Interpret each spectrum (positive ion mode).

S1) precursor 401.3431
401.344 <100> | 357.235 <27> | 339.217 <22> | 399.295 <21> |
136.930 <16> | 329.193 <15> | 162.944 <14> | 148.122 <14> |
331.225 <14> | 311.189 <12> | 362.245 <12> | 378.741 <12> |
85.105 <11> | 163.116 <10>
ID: Best ion formula, uncertain: C27H45O2+. Much of the strong signal is not assigned to this ion. RT 8.3 min.

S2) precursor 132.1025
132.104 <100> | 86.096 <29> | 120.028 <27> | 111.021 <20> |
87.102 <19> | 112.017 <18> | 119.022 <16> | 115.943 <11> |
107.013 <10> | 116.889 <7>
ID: Ion C6H14NO2+, likely [M+H]+ of C6H13NO2; structure open. RT 8.3 min.

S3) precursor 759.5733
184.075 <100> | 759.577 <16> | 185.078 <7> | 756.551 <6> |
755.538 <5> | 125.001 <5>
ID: Tentatively the lipid PC 34:2 (C42H80NO8P, [M+H]+). The selected precursor is its M+1 isotope peak. Estimated probability 0.50. RT 7.8 min.

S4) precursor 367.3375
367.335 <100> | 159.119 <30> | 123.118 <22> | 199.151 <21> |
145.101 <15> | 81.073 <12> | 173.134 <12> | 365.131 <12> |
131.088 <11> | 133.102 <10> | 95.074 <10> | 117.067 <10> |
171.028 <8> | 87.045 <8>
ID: By mass alone: 173.134 C13H17+, 159.119 C12H15+, 133.102 C10H13+, 123.118 C9H15+, 117.067 C4H9N2O2+, 87.045 C4H7O2+. RT 7.9 min.

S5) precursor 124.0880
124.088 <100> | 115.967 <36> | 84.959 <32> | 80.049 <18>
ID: Ion C6H10N3+, likely [M+H]+ of C6H9N3; structure open. RT 7.4 min.

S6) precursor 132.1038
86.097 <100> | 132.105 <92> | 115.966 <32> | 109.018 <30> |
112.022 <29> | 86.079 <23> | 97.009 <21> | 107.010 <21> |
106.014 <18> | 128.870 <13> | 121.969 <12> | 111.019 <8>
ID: By mass alone: 86.097 C5H12N+. RT 8.5 min.

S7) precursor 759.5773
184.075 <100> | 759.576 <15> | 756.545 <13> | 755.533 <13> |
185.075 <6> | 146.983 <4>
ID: Probably PC 34:2, C42H80NO8P, as [M+H]+. The selected precursor is its M+1 isotope peak. Estimated probability 0.84. RT 7.6 min.

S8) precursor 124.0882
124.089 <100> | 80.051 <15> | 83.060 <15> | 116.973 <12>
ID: Best ion formula, uncertain: C6H10N3+. A better scan would help confirm this. Estimated probability 0.64. RT 7.1 min.
Peak assignments: 124.089 precursor; 83.060 C4H7N2+ (C2H3N lost); 80.051 C5H6N+ (CH4N2 lost)

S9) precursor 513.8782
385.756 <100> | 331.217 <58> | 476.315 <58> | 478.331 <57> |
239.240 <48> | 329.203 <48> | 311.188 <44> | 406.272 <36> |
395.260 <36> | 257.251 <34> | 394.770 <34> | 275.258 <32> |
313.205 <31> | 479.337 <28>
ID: Unassigned. RT 7.3 min.

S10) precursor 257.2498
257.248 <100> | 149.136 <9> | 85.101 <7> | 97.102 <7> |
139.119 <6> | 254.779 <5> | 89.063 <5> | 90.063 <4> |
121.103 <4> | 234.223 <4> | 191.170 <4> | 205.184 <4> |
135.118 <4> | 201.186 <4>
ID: Best ion formula, uncertain: C16H33O2+. A better scan would help confirm this. RT 7.3 min.

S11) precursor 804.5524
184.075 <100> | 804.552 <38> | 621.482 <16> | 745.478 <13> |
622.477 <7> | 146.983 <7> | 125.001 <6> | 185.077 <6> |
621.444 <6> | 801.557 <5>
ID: Best ion formula, uncertain: C46H79NO8P+. Estimated probability 0.58. RT 7.1 min.
Peak assignments: 804.552 precursor; 184.075 C5H15NO4P+; 125.001 C2H6O4P+

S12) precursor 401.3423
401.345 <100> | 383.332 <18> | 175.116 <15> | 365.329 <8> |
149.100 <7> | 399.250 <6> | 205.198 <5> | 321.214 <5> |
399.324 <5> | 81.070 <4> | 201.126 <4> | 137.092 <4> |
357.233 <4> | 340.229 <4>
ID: Best ion formula, uncertain: C27H45O2+. RT 8.3 min.

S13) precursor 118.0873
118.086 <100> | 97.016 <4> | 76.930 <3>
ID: Best ion formula, uncertain: C5H12NO2+. RT 8.5 min.

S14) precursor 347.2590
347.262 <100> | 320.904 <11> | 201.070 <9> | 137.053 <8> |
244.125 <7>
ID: Best ion formula, uncertain: C22H35O3+. RT 7.6 min.

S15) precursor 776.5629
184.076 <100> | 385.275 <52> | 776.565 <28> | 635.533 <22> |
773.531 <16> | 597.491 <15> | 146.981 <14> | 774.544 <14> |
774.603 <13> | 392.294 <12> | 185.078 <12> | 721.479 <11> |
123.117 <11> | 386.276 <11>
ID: Best ion formula, uncertain: C45H79NO7P+. RT 8.5 min.
Peak assignments: 776.565 precursor; 392.294 C20H43NO4P+; 184.076 C12H10NO+; 123.117 C9H15+

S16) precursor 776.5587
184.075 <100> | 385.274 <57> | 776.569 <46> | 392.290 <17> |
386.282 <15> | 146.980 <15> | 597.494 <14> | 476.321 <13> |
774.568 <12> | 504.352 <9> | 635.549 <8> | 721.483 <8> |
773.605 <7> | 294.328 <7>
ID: Best ion formula, uncertain: C45H79NO7P+. RT 8.3 min.
Peak assignments: 776.569 precursor; 597.494 C39H65O4+; 386.282 C25H38O3+•; 184.075 C5H15NO4P+

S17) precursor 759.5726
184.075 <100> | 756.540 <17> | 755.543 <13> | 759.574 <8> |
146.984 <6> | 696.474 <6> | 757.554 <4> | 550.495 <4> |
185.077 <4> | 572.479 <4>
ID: Probably PC 34:2, C42H80NO8P, as [M+H]+. The selected precursor is its M+1 isotope peak. Estimated probability 0.77. RT 7.6 min.

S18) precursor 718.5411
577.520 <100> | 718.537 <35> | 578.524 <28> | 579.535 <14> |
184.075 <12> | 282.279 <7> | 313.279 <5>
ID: Ion formula C39H77NO8P+; adduct and structure open. A better scan would help confirm this. RT 7.6 min.

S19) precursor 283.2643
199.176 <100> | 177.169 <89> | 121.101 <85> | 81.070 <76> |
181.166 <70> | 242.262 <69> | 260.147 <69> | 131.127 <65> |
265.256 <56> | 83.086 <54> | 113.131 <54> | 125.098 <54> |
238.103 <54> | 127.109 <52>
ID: Best ion formula, uncertain: C18H35O2+. Much of the strong signal is not assigned to this ion. RT 7.5 min.

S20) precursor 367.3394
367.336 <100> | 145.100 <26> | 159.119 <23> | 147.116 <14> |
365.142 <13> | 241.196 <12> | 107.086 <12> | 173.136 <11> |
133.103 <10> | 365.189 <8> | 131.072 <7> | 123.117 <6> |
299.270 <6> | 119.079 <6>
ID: Ion formula C27H43+; adduct and structure open. A better scan would help confirm this. RT 7.8 min.

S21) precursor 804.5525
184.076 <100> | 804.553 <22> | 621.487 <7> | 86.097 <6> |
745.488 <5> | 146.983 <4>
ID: Ion formula C46H79NO8P+; adduct and structure open. RT 7.2 min.

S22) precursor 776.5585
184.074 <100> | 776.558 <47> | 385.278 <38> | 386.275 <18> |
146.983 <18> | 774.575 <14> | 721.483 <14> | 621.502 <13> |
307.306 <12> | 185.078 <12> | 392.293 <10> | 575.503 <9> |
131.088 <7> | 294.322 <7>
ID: Tentatively the lipid PE O-40:7 (C45H78NO7P, [M+H]+). Estimated probability 0.58. RT 8.4 min.
Peak assignments: 776.558 precursor; 392.293 C24H40O4+•; 385.278 C25H37O3+; 184.074 C5H15NO4P+

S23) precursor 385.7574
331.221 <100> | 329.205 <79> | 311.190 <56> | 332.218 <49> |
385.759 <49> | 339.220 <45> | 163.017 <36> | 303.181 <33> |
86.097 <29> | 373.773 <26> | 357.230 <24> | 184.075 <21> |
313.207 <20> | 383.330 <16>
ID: By mass alone: 86.097 C5H12N+. RT 7.1 min.

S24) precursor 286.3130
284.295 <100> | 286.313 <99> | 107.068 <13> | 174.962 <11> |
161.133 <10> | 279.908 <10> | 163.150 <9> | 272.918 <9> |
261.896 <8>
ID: Tentative formulas, best first: C18H40NO+, score 0.19. RT 7.4 min.

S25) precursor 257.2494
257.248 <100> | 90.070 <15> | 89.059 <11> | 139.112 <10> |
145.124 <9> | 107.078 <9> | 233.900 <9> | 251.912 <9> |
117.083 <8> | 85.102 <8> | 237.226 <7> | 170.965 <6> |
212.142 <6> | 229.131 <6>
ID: Best ion formula, uncertain: C16H33O2+. A better scan would help confirm this. RT 7.3 min.

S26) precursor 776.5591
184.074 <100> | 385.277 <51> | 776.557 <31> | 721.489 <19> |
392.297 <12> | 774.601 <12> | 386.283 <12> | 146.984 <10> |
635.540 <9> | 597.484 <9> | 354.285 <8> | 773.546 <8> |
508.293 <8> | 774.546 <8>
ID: Best ion formula, uncertain: C45H79NO7P+. Estimated probability 0.74. RT 8.4 min.
Peak assignments: 776.557 precursor; 385.277 C25H37O3+; 184.074 C5H15NO4P+

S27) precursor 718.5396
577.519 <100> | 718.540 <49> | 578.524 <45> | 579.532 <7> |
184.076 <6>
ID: Ion formula C39H77NO8P+; adduct and structure open. A better scan would help confirm this. RT 8.2 min.

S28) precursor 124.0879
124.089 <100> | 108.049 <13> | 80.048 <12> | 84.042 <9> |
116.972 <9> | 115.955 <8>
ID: Best ion formula, uncertain: C6H10N3+. A better scan would help confirm this. RT 7.4 min.

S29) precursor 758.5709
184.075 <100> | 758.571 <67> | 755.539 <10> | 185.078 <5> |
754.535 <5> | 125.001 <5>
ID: Tentatively the lipid PC 34:2 (C42H80NO8P, [M+H]+). A better scan would help confirm this. Estimated probability 0.69. RT 8.3 min.
Peak assignments: 758.571 precursor; 184.075 C5H15NO4P+; 125.001 C2H6O4P+

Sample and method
Source: Mus musculus
Mass spectrometer: Bruker impact HD (Q-TOF)
Preparation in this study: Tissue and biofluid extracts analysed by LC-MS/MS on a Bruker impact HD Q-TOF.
Material: fetal brain
Time: embryonic day 17.5
Treatment: saline (vehicle control)
Data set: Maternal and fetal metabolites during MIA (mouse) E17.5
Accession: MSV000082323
